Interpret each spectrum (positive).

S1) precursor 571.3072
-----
- 70.0651 | 1000 <C4H8N+>
- 86.0963 | 548 <C5H12N+>
- 72.0807 | 301 <C4H10N+>
- 84.0807 | 124 <C5H10N+>
- 229.1544 | 124 <C11H21N2O3+>
- 120.0806 | 113 <C8H10N+>
- 84.0443 | 103 <C4H6NO+>
- 110.0711 | 98 <C5H8N3+>
- 129.1021 | 82 <C6H13N2O+>
- 215.1387 | 71 <C10H19N2O3+>
- 116.0705 | 50 <C5H10NO2+>
- 87.0552 | 50 <C3H7N2O+>
- 71.0684 | 42
- 101.0709 | 37
- 87.0996 | 37
- 74.0600 | 37
- 102.0548 | 36
- 56.0497 | 35
- 343.2010 | 35
- 55.0545 | 34
- 155.0814 | 33
- 69.0699 | 33
-----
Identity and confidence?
Best ion formula, uncertain: C25H43N6O9+. This spectrum alone may not be enough to confirm it. (p = 0.65). Retention 2.3 min.

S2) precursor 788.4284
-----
- 86.0961 | 1000 <C5H12N+>
- 70.0650 | 767 <C4H8N+>
- 84.0442 | 385 <C4H6NO+>
- 101.0707 | 268 <C4H9N2O+>
- 120.0804 | 242 <C8H10N+>
- 517.2757 | 217
- 169.1330 | 207 <C9H17N2O+>
- 272.1597 | 195 <C12H22N3O4+>
- 419.2275 | 128
- 231.1122 | 127 <C13H15N2O2+>
- 143.1175 | 119 <C7H15N2O+>
- 197.1280 | 107 <C10H17N2O2+>
- 242.1492 | 106 <C11H20N3O3+>
- 72.0806 | 97 <C4H10N+>
- 489.2808 | 80
- 472.2540 | 71
- 203.1174 | 70 <C12H15N2O+>
- 370.2072 | 65
- 276.1335 | 62 <C14H18N3O3+>
- 387.1649 | 58
- 129.0654 | 54 <C5H9N2O2+>
- 131.1175 | 51 <C6H15N2O+>
-----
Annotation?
Likely formula C37H57N9O10 ([M+H]+, ion C37H58N9O10+). Likely class: Polypeptides. (p = 0.80). Retention 2.4 min.

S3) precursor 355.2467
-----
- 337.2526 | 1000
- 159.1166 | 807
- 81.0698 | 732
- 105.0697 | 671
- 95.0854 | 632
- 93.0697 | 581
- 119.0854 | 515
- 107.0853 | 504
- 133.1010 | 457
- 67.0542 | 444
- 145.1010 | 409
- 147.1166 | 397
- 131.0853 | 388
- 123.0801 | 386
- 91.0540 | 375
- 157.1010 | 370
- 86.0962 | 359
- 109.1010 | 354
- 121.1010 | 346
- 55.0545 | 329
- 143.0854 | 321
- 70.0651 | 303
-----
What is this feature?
Fragments with one fitting formula: 159.1166 C12H15+, 157.1010 C12H13+, 147.1166 C11H15+, 145.1010 C11H13+, 143.0854 C11H11+, 133.1010 C10H13+, 131.0853 C10H11+, 123.0801 C8H11O+, 121.1010 C9H13+, 119.0854 C9H11+, 109.1010 C8H13+, 107.0853 C8H11+, 105.0697 C8H9+, 95.0854 C7H11+, 93.0697 C7H9+, 91.0540 C7H7+, 86.0962 C5H12N+, 81.0698 C6H9+, 70.0651 C4H8N+, 67.0542 C5H7+, 55.0545 C4H7+. Commonly read as 91.0540 (benzyl or tropylium), 86.0962 (leucine or isoleucine immonium), 70.0651 (proline immonium), though other structures fit. No formula scored well. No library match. Retention 2.6 min.

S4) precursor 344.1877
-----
- 86.0963 | 1000 <C5H12N+>
- 72.0807 | 574 <C4H10N+>
- 344.1887 | 555 <C17H30NO4S+ (precursor)>
- 185.1647 | 420
- 239.1461 | 323 <C14H23OS+>
- 213.1596 | 269
- 222.1849 | 266 <C14H24NO+>
- 81.0698 | 185 <C6H9+>
- 223.1689 | 183 <C14H23O2+>
- 70.0651 | 164 <C4H8N+>
- 67.0543 | 143 <C5H7+>
- 95.0854 | 142 <C7H11+>
- 69.0700 | 125 <C5H9+>
- 79.0542 | 119 <C6H7+>
- 91.0541 | 107 <C7H7+>
- 55.0545 | 103 <C4H7+>
- 93.0698 | 99 <C7H9+>
- 240.1960 | 97 <C14H26NO2+>
- 107.0854 | 83 <C8H11+>
- 88.0392 | 82 <C3H6NO2+>
- 71.0854 | 81 <C5H11+>
- 135.0804 | 68 <C9H11O+>
-----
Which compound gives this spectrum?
Likely formula C17H29NO4S ([M+H]+, ion C17H30NO4S+). This scan alone may not settle the call. (p = 0.71). Retention 2.7 min.

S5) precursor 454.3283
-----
- 104.1068 | 1000 <C5H14NO+>
- 454.3279 | 298 <C22H49NO6P+ (precursor)>
- 86.0963 | 274 <C5H12N+>
- 124.9996 | 170 <C2H6O4P+>
- 184.0731 | 159 <C5H15NO4P+>
- 60.0809 | 111 <C3H10N+>
- 71.0729 | 36
- 98.9840 | 29
-----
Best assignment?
Likely the lipid LPC O-14:0 (C22H48NO6P, [M+H]+). (p = 0.81). Retention 2.9 min.

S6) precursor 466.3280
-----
- 104.1069 | 1000 <C5H14NO+>
- 466.3300 | 997 <C23H49NO6P+ (precursor)>
- 86.0963 | 903 <C5H12N+>
- 124.9997 | 651 <C2H6O4P+>
- 184.0732 | 395 <C5H15NO4P+>
- 128.0176 | 187
- 60.0810 | 175 <C3H10N+>
- 126.0218 | 158
- 181.0257 | 151 <C5H10O5P+>
- 95.0854 | 120 <C7H11+>
- 71.0729 | 117
- 81.0698 | 117 <C6H9+>
- 107.0854 | 105 <C8H11+>
- 240.0991 | 99 <C8H19NO5P+>
- 93.0698 | 96 <C7H9+>
- 67.0542 | 90 <C5H7+>
- 119.0854 | 83 <C9H11+>
- 105.0698 | 80 <C8H9+>
- 98.9841 | 75 <H4O4P+>
- 133.1010 | 72 <C10H13+>
- 91.0540 | 72 <C7H7+>
- 109.1010 | 69 <C8H13+>
-----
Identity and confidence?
Tentatively the lipid LPC O-15:1 (C23H48NO6P, [M+H]+). (p = 0.62). Retention 2.9 min.

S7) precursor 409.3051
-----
- 130.0497 | 1000 <C5H8NO3+>
- 112.9996 | 869
- 84.0443 | 684 <C4H6NO+>
- 169.0257 | 661
- 129.0656 | 408 <C5H9N2O2+>
- 84.0806 | 397 <C5H10N+>
- 147.0761 | 326 <C5H11N2O3+>
- 83.0602 | 222 <C4H7N2+>
- 81.0698 | 176 <C6H9+>
- 67.0542 | 162 <C5H7+>
- 95.0854 | 142 <C7H11+>
- 69.0698 | 114 <C5H9+>
- 83.0854 | 96 <C6H11+>
- 101.0708 | 93 <C4H9N2O+>
- 55.0545 | 93 <C4H7+>
- 97.1011 | 88 <C7H13+>
- 57.0337 | 87 <C3H5O+>
- 129.1021 | 85 <C6H13N2O+>
- 263.2366 | 80 <C18H31O+>
- 130.0860 | 75 <C6H12NO2+>
- 57.0701 | 67 <C4H9+>
- 109.1010 | 59 <C8H13+>
-----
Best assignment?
Likely formula C23H40N2O4 ([M+H]+, ion C23H41N2O4+). Likely class: Carboxylic acids and derivatives. This scan alone may not settle the call. (p = 0.84). Retention 3.0 min.
Chance of each structure for C23H40N2O4 [M+H]+: CCCCCC=CCC=CCCCCCCCC(=O)NCC(=O)NC(C)C(=O)O (in silico) 0.10 | other 0.90

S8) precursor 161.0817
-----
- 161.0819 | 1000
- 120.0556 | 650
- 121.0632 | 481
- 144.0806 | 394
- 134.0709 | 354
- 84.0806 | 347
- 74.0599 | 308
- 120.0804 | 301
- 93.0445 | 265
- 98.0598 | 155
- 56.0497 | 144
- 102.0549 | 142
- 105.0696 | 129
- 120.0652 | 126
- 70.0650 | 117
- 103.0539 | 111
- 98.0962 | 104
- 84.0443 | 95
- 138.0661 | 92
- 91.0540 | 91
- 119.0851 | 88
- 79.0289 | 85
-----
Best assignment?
Composition C8H9N4+; not identified further. This scan alone may not settle the call. Retention 3.9 min.

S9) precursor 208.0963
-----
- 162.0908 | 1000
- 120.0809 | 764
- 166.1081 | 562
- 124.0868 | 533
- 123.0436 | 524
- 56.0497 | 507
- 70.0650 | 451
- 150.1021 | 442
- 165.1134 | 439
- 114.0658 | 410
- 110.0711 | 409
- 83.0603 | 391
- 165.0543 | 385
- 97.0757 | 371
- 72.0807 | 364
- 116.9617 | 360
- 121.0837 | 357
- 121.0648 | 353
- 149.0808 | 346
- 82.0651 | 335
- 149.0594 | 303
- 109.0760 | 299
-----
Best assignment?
Composition C11H14NO3+; not identified further. Retention 4.0 min.

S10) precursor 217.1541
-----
- 72.0807 | 1000 <C4H10N+>
- 70.0651 | 473 <C4H8N+>
- 86.0963 | 271 <C5H12N+>
- 175.0979 | 227
- 176.0927 | 215
- 135.0663 | 208
- 134.0711 | 165
- 84.0807 | 116 <C5H10N+>
- 55.0544 | 114 <C4H7+>
- 136.0738 | 111
- 149.0818 | 107
- 193.9984 | 107
- 177.1005 | 96
- 144.0807 | 94
- 81.0446 | 93 <C4H5N2+>
- 108.0554 | 92
- 146.1172 | 92 <C7H16NO2+ loss of C3H5NO>
- 84.0442 | 91 <C4H6NO+>
- 110.0711 | 77
- 95.0603 | 77 <C5H7N2+>
- 194.0164 | 68
- 217.1539 | 48 <C10H21N2O3+ (precursor)>
-----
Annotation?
Best ion formula, uncertain: C10H21N2O3+. (p = 0.80). Retention 4.1 min.

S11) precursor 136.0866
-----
- 136.0863 | 1000 <C7H10N3+ (precursor)>
- 91.0540 | 447
- 109.0758 | 332 <C6H9N2+ loss of HCN>
- 95.0602 | 260 <C5H7N2+ loss of C2H3N>
- 96.0680 | 239
- 68.0495 | 157 <C4H6N+ loss of C3H4N2>
- 118.0648 | 135
- 119.0352 | 117
- 119.0488 | 113
- 54.0341 | 50 <C3H4N+ loss of C4H6N2>
- 119.0599 | 49 <C7H7N2+ loss of NH3>
- 94.0398 | 46 <C4H4N3+ loss of C3H6>
- 108.0555 | 31 <C5H6N3+ loss of C2H4>
- 94.0650 | 29 <C6H8N+ loss of CH2N2>
- 81.0446 | 26 <C4H5N2+ loss of C3H5N>
- 121.0632 | 25
- 82.0651 | 23 <C5H8N+ loss of C2H2N2>
- 109.0106 | 23
- 80.0493 | 21 <C5H6N+ loss of C2H4N2>
- 83.0603 | 20 <C4H7N2+ loss of C3H3N>
- 93.0445 | 19 <C5H5N2+ loss of C2H5N>
- 108.0804 | 19
-----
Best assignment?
Composition C7H10N3+; not identified further. (p = 1.00). Retention 4.5 min.

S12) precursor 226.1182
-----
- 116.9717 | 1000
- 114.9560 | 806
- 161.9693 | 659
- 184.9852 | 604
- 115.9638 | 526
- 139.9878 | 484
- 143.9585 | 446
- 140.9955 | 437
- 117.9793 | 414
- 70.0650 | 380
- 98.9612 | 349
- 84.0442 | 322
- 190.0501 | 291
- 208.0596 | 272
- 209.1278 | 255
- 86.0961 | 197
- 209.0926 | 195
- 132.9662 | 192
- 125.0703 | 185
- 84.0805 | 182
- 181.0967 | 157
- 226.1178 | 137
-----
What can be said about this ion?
Best ion formula, uncertain: C10H16N3O3+. This spectrum alone may not be enough to confirm it. Some main peaks are unassigned, so the spectrum may be mixed. Retention 4.7 min.

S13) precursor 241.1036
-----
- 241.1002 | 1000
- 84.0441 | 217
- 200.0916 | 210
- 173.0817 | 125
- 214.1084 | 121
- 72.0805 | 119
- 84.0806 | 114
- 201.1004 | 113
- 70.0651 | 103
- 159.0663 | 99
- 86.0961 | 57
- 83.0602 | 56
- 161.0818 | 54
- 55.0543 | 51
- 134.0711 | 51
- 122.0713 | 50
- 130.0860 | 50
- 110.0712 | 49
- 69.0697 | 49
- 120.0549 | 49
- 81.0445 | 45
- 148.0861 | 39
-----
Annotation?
Fragments with one fitting formula: 173.0817 C9H9N4+, 148.0861 C8H10N3+, 120.0549 C6H6N3+, 110.0712 C5H8N3+, 69.0697 C5H9+, 55.0543 C4H7+. Commonly read as 110.0712 (histidine immonium), though other structures fit. No formula scored well. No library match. Retention 5.4 min.

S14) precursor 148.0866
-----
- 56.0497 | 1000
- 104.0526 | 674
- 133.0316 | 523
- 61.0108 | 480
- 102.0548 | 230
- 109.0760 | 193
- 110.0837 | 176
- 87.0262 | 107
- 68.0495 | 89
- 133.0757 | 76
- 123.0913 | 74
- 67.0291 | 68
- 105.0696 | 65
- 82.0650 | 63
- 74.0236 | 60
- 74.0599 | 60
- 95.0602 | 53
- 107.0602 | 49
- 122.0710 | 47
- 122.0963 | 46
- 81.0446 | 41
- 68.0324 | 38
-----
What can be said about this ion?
Best ion formula, uncertain: C8H10N3+. This ion alone may not settle the call. Some main peaks are unassigned, so the spectrum may be mixed. Retention 5.4 min.

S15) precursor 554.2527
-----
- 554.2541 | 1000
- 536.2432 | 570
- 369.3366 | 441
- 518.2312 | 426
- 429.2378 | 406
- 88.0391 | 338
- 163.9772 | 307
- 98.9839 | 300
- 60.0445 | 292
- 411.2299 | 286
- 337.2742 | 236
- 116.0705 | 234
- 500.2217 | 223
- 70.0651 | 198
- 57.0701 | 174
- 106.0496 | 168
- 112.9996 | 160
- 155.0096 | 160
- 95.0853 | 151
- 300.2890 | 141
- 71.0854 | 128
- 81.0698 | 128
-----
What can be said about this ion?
Precursor loses H2O to 536.2432, 2 H2O to 518.2312, 3 H2O to 500.2217. Fragments with one fitting formula: 116.0705 C5H10NO2+, 106.0496 C3H8NO3+, 95.0853 C7H11+, 88.0391 C3H6NO2+, 81.0698 C6H9+, 71.0854 C5H11+, 70.0651 C4H8N+, 60.0445 C2H6NO+, 57.0701 C4H9+. Commonly read as 70.0651 (proline immonium), though other structures fit. Candidate ion formulas, none certain: C26H45KNO7S+ (score 0.14, explains 96%). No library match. Retention 5.6 min.

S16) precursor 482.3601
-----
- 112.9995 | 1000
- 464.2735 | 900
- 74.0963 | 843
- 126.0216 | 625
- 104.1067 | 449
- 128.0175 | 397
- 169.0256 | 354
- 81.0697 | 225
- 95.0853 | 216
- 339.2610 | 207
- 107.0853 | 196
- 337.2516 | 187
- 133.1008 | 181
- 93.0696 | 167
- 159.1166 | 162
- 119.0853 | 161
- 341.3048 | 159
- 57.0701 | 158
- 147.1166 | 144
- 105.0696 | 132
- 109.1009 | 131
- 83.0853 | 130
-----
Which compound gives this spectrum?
Fragments with one fitting formula: 159.1166 C12H15+, 147.1166 C11H15+, 133.1008 C10H13+, 119.0853 C9H11+, 109.1009 C8H13+, 107.0853 C8H11+, 105.0696 C8H9+, 104.1067 C5H14NO+, 95.0853 C7H11+, 93.0696 C7H9+, 83.0853 C6H11+, 81.0697 C6H9+, 74.0963 C4H12N+, 57.0701 C4H9+. Commonly read as 104.1067 (choline), though other structures fit. No formula scored well. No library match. Retention 5.6 min.

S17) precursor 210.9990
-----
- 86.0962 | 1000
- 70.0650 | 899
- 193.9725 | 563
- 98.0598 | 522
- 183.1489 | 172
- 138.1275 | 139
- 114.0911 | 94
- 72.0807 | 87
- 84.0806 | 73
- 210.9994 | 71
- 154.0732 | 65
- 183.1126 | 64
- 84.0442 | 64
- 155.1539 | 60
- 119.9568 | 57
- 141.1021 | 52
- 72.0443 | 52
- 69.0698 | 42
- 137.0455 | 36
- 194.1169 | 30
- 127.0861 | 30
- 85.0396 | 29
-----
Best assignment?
Precursor loses NH3 to 193.9725. No formula scored well. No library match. Retention 5.9 min.

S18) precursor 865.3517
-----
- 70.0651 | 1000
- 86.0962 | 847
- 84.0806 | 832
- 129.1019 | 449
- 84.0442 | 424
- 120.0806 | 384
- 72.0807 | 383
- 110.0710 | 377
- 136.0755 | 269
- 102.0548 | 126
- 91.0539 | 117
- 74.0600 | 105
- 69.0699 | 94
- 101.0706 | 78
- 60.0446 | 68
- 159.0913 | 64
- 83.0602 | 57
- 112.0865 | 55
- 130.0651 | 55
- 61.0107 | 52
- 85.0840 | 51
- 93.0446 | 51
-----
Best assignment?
Fragments with one fitting formula: 159.0913 C10H11N2+, 136.0755 C8H10NO+, 130.0651 C9H8N+, 129.1019 C6H13N2O+, 120.0806 C8H10N+, 112.0865 C5H10N3+, 110.0710 C5H8N3+, 102.0548 C4H8NO2+, 101.0706 C4H9N2O+, 93.0446 C5H5N2+, 91.0539 C7H7+, 86.0962 C5H12N+, 84.0806 C5H10N+, 84.0442 C4H6NO+, 83.0602 C4H7N2+, 74.0600 C3H8NO+, 72.0807 C4H10N+, 70.0651 C4H8N+, 69.0699 C5H9+, 60.0446 C2H6NO+. Commonly read as 136.0755 (tyrosine immonium), 120.0806 (phenylalanine immonium), 110.0710 (histidine immonium), though other structures fit. No formula scored well. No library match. Retention 5.9 min.

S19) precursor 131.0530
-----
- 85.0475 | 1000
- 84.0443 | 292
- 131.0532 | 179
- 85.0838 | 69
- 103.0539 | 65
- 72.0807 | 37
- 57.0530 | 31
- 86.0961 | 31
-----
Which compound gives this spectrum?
Precursor loses CH2O2 to 85.0475. No formula scored well. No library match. Retention 6.0 min.

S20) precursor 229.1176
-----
- 70.0651 | 1000 <C4H8N+>
- 181.0968 | 471 <C9H13N2O2+ loss of CH4O2>
- 72.0807 | 341 <C4H10N+>
- 183.1123 | 283 <C9H15N2O2+ loss of CH2O2>
- 84.0442 | 257 <C4H6NO+>
- 211.1071 | 160 <C10H15N2O3+ loss of H2O>
- 86.0963 | 121 <C5H12N+>
- 84.0807 | 96 <C5H10N+>
- 116.0704 | 87 <C5H10NO2+>
- 118.0859 | 75 <C5H12NO2+>
- 141.1020 | 71 <C7H13N2O+ loss of C3H4O3>
- 125.0707 | 71 <C6H9N2O+>
- 115.9635 | 67
- 85.0395 | 58 <C3H5N2O+>
- 98.0962 | 54 <C6H12N+>
- 188.0004 | 53
- 155.1178 | 51 <C8H15N2O+ loss of C2H2O3>
- 229.1174 | 50 <C10H17N2O4+ (precursor)>
- 112.1119 | 48 <C7H14N+>
- 69.0699 | 47 <C5H9+>
- 72.9371 | 40
- 138.0911 | 39
-----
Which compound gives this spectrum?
Tentatively Pyroglutamylvaline, CC(C)C(NC(=O)C1CCC(=O)N1)C(=O)O or a related isomer (C10H16N2O4, [M+H]+). Likely class: Carboxylic acids and derivatives. (p = 0.52). Retention 6.0 min.
Chance of each structure for C10H16N2O4 [M+H]+: Pyroglutamylvaline, CC(C)C(NC(=O)C1CCC(=O)N1)C(=O)O 0.26 | 3-(3,6-dioxo-5-propan-2-ylpiperazin-2-yl)propanoic acid, CC(C)C1NC(=O)C(CCC(=O)O)NC1=O 0.04 | other 0.70

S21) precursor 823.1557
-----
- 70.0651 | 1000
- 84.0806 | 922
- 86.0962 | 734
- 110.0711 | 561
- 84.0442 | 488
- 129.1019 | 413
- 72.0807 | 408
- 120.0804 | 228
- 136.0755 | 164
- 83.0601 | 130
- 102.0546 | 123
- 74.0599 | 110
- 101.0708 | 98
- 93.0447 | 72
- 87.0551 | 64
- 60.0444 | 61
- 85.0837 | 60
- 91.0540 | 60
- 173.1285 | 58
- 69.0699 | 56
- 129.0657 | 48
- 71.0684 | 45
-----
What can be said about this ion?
Fragments with one fitting formula: 173.1285 C8H17N2O2+, 136.0755 C8H10NO+, 129.1019 C6H13N2O+, 120.0804 C8H10N+, 110.0711 C5H8N3+, 102.0546 C4H8NO2+, 101.0708 C4H9N2O+, 93.0447 C5H5N2+, 91.0540 C7H7+, 87.0551 C3H7N2O+, 86.0962 C5H12N+, 84.0806 C5H10N+, 84.0442 C4H6NO+, 83.0601 C4H7N2+, 74.0599 C3H8NO+, 72.0807 C4H10N+, 70.0651 C4H8N+, 69.0699 C5H9+, 60.0444 C2H6NO+. Commonly read as 136.0755 (tyrosine immonium), 120.0804 (phenylalanine immonium), 110.0711 (histidine immonium), though other structures fit. No formula scored well. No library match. Retention 6.1 min.

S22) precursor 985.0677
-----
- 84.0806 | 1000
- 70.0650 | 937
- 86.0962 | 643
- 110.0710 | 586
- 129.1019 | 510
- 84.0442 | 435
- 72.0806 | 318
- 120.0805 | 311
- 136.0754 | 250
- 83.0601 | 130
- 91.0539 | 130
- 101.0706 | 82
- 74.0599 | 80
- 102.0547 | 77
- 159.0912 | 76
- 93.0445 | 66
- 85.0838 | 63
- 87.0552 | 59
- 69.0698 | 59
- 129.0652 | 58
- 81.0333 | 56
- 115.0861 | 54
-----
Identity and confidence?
Fragments with one fitting formula: 159.0912 C10H11N2+, 136.0754 C8H10NO+, 129.1019 C6H13N2O+, 129.0652 C5H9N2O2+, 120.0805 C8H10N+, 115.0861 C5H11N2O+, 110.0710 C5H8N3+, 102.0547 C4H8NO2+, 101.0706 C4H9N2O+, 93.0445 C5H5N2+, 91.0539 C7H7+, 87.0552 C3H7N2O+, 86.0962 C5H12N+, 84.0806 C5H10N+, 84.0442 C4H6NO+, 83.0601 C4H7N2+, 81.0333 C5H5O+, 74.0599 C3H8NO+, 72.0806 C4H10N+, 70.0650 C4H8N+, 69.0698 C5H9+. Commonly read as 136.0754 (tyrosine immonium), 120.0805 (phenylalanine immonium), 110.0710 (histidine immonium), though other structures fit. No formula scored well. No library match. Retention 6.1 min.

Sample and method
Sample origin: Mus musculus
MS platform: Q Exactive
Study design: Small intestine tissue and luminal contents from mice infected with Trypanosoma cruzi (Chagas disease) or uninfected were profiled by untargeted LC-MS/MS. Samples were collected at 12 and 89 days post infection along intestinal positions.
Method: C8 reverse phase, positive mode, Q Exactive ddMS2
Setting: duodenum
Distance from anus: 50 cm
Time: 12 days post infection
Health: Chagas disease
Material: small intestine tissue
Treatment: Trypanosoma cruzi infection
Study: Mice GIMap Small-Intestine Positive
